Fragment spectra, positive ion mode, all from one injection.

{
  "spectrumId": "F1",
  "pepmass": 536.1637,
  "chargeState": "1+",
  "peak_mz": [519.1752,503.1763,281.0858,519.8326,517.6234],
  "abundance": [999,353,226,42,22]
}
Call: Reads as siloxane background ion. This scan alone may not settle the call. Elutes at 42.5 min.

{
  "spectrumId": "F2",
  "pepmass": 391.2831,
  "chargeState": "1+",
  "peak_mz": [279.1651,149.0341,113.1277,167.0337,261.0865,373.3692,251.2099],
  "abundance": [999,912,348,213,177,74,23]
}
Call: C24H39O4+; most likely C24H38O4 as [M+H]+. No structure assigned. Much of the strong signal is not assigned to this ion. Elutes at 42.6 min.

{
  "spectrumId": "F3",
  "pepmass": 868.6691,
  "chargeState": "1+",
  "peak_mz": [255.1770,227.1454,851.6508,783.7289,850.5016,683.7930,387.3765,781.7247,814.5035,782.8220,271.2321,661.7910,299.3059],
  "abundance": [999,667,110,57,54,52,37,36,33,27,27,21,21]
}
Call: Composition C46H94NO13+; not identified further. This scan alone may not settle the call. Much of the strong signal is not assigned to this ion. Elutes at 43.0 min.

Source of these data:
Organism or sample type: Homo sapiens
Acquired on: LTQ Orbitrap Velos
Study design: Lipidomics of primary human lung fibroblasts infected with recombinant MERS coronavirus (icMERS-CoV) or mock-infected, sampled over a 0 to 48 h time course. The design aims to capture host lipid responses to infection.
Material: primary lung fibroblasts
Method: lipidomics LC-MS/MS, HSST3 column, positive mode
Time: 0 h
Treatment: icMERS-CoV infection
Title: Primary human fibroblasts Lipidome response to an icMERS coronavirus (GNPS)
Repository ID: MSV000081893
